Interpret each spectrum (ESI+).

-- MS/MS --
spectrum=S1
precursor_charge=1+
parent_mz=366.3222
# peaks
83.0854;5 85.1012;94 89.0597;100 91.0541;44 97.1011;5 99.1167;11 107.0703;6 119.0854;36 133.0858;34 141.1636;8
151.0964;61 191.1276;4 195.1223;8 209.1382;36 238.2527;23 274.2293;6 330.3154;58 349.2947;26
Mass differences fit NH3 to 349.2947. Fragments with one fitting formula: 151.0964 C6H15O4+, 141.1636 C10H21+, 133.0858 C6H13O3+, 119.0854 C9H11+, 107.0703 C4H11O3+, 99.1167 C7H15+, 91.0541 C7H7+, 89.0597 C4H9O2+, 85.1012 C6H13+, 83.0854 C6H11+. Observed at 6.2 min.

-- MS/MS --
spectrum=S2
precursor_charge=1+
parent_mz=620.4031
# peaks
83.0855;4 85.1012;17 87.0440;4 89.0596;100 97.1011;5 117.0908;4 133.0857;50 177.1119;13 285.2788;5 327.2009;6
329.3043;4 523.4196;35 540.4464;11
Likely CCCCCCCCCCCCCCOCCOCCOCCOCCOCCOCCOCCOS(=O)(=O)O or a close isomer (C28H58O11S, [M+NH4]+). Observed at 6.3 min.
Peak assignments: 523.4196 C28H59O8+ (loss of H3NO3S); 329.3043 C20H41O3+; 327.2009 C14H31O8+; 285.2788 C18H37O2+; 177.1119 C8H17O4+; 133.0857 C6H13O3+; 117.0908 C6H13O2+; 97.1011 C7H13+; 89.0596 C4H9O2+; 85.1012 C6H13+; 83.0855 C6H11+
Possible structures for C28H58O11S [M+NH4]+ (probability): CCCCCCCCCCCCCCOCCOCCOCCOCCOCCOCCOCCOS(=O)(=O)O, p=72%; not listed, p=28%

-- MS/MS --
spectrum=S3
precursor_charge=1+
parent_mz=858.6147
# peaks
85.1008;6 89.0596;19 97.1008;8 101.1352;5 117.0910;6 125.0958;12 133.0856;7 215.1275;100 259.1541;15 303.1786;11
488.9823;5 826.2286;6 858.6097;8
Fragments with one fitting formula: 133.0856 C6H13O3+, 125.0958 C8H13O+, 117.0910 C6H13O2+, 97.1008 C7H13+, 89.0596 C4H9O2+, 85.1008 C6H13+. Observed at 7.2 min.

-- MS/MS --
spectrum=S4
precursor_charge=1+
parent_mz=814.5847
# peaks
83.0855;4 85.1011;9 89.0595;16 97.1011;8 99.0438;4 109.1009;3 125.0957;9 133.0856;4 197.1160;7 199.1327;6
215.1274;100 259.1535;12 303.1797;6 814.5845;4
Tentative composition C41H84NO14+. Observed at 7.2 min.
Peak assignments: 814.5845 C41H84NO14+ (precursor); 303.1797 C15H27O6+; 259.1535 C13H23O5+; 215.1274 C11H19O4+; 199.1327 C11H19O3+; 197.1160 C11H17O3+; 125.0957 C8H13O+; 97.1011 C7H13+; 89.0595 C4H9O2+; 85.1011 C6H13+
Possible structures for C41H80O14 [M+NH4]+ (probability): CCCCCCCCCCCCOCCOCCOCCOCCOCCOCCOCCOCCOCCOCCOC(=O)CCCCCCCC(=O)O (in silico), p=19%; not listed, p=81%

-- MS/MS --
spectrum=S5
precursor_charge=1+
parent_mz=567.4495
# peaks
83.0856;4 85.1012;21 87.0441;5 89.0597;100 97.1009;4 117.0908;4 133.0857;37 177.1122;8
Fragments with one fitting formula: 133.0857 C6H13O3+, 89.0597 C4H9O2+, 85.1012 C6H13+. Observed at 6.5 min.

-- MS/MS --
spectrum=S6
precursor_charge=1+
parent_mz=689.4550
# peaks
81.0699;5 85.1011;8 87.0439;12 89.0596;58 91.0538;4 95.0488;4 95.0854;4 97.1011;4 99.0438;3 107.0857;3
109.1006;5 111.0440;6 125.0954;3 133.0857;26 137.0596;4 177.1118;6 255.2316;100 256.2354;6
Fragments with one fitting formula: 133.0857 C6H13O3+, 111.0440 C6H7O2+, 89.0596 C4H9O2+, 87.0439 C4H7O2+, 85.1011 C6H13+. Observed at 6.2 min.

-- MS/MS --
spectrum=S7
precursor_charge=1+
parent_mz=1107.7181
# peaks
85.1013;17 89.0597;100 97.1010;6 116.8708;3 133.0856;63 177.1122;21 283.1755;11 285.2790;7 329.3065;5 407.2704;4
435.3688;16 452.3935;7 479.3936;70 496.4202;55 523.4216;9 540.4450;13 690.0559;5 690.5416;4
Fragments with one fitting formula: 133.0856 C6H13O3+, 97.1010 C7H13+, 89.0597 C4H9O2+, 85.1013 C6H13+. Observed at 6.3 min.

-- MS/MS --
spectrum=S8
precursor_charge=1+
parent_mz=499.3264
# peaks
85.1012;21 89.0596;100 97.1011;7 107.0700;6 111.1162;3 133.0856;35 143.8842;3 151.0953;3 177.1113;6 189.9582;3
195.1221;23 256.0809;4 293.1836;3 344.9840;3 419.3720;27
Tentatively CCCCCCCCCCCCCCCCOCCOCCOCCOCCOS(=O)(=O)O or a related isomer (C24H50O8S, [M+H]+). Likely class: Organic sulfuric acids and derivatives. Observed at 7.4 min.
Peak assignments: 419.3720 C24H51O5+ (loss of SO3); 195.1221 C8H19O5+; 177.1113 C8H17O4+; 133.0856 C6H13O3+; 107.0700 C4H11O3+; 97.1011 C7H13+; 89.0596 C4H9O2+; 85.1012 C6H13+
Possible structures for C24H50O8S [M+H]+ (probability): CCCCCCCCCCCCCCCCOCCOCCOCCOCCOS(=O)(=O)O, p=54%; not listed, p=46%

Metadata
Study organism: Homo sapiens
Acquired on: Q Exactive
Study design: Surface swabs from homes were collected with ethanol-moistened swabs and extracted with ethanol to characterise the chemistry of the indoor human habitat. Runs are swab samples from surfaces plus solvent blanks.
Setting: house
Extract: ethanol
Material: surface swab
Dataset: Homechem LCMS data
